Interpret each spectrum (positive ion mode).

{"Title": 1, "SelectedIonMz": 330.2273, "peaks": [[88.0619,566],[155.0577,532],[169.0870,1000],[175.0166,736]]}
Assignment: Ion formula C17H32NO5+; adduct and structure open. This scan alone may not settle the call. The spectrum may be mixed. Observed at 81 s. Collision energy 30.

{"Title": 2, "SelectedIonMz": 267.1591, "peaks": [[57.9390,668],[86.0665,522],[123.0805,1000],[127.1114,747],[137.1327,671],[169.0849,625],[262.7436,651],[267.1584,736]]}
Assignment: Ion formula probably C15H23O4+. Estimated probability 0.90. The spectrum may be mixed. Observed at 81 s. Collision energy 30.
Peak formulas, by exact mass: m/z 123.0805 C8H11O+; m/z 127.1114 C8H15O+; m/z 137.1327 C10H17+; m/z 169.0849 C9H13O3+ loss of C6H10O; m/z 267.1584 C15H23O4+ precursor

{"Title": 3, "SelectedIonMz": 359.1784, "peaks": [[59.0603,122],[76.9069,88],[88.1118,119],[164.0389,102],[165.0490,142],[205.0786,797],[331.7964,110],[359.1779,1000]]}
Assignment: Low-mass fragments fit 88.1118 C5H14N+, 59.0603 C2H7N2+. Ranked ion formulas (unconfirmed): C20H27N2O2S+, score 0.24. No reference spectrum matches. The spectrum may be mixed. Observed at 81 s. Collision energy 30.

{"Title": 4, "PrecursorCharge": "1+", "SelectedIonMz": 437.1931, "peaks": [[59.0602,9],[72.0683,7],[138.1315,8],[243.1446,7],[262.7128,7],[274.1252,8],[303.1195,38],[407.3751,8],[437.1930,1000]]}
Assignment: Ion formula probably C24H30NaO6+. This scan alone may not settle the call. Observed at 82 s. Collision energy 30.

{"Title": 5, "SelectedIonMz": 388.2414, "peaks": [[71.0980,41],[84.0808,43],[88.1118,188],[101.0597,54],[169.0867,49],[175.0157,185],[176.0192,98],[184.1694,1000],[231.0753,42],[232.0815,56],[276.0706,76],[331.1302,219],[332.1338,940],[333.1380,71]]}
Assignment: Low-mass fragments fit 101.0597 C5H9O2+, 88.1118 C5H14N+. No confident formula. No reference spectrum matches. The spectrum may be mixed. Observed at 81 s. Collision energy 30.

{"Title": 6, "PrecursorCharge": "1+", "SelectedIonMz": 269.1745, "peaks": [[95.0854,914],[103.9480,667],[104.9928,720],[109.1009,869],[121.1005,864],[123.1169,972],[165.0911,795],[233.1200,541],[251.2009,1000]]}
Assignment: Ion formula C15H25O4+; adduct and structure open. This scan alone may not settle the call. Estimated probability 0.90. The spectrum may be mixed. Observed at 81 s. Collision energy 30.
Peak formulas, by exact mass: m/z 95.0854 C7H11+; m/z 109.1009 C8H13+; m/z 121.1005 C9H13+; m/z 123.1169 C9H15+; m/z 165.0911 C10H13O2+

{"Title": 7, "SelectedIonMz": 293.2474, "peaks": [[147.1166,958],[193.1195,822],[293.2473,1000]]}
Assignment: Ion formula probably C19H33O2+. This scan alone may not settle the call. Estimated probability 0.84. The spectrum may be mixed. Observed at 81 s. Collision energy 30.
Structure candidates for C19H32O2 [M+H]+, most likely first: CC(=O)CC1C(=O)CC2(C)CCC(C(C)C)C2CCC1C, p=0.06; C=C1CCC2C(C)(C)CCCC2(C)C1CCC(C)OC=O, p=0.04; CC(C=CC(C)C(C)(C)O)C1CCC2C(=O)CCCC21C, p=0.03; not listed, p=0.87
Peak formulas, by exact mass: m/z 147.1166 C11H15+; m/z 293.2473 C19H33O2+ precursor

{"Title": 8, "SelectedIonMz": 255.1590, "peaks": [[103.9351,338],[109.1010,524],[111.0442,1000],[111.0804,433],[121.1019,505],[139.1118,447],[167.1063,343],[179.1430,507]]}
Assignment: Ion formula probably C14H23O4+. Estimated probability 0.65. The spectrum may be mixed. Observed at 81 s. Collision energy 30.
Peak formulas, by exact mass: m/z 109.1010 C8H13+; m/z 111.0442 C6H7O2+; m/z 111.0804 C7H11O+; m/z 121.1019 C9H13+; m/z 139.1118 C9H15O+; m/z 167.1063 C10H15O2+ loss of C4H8O2; m/z 179.1430 C12H19O+ loss of C2H4O3

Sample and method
Organism: Caenorhabditis elegans
Instrument: Thermo Orbitrap ID-X Tribrid
This injection: genotype: osm-8(dr170) mutant; material: whole worms (day 1 adults); medium: NGM plates with OP50, 51 mM NaCl; method: positive mode lipidomics, C18; time: day 1 adult; chromatography: Reversed phase; Thermo Accucore Vanquish C18+ UHPLC (100 x 2.1mm, 1.5um)
Title: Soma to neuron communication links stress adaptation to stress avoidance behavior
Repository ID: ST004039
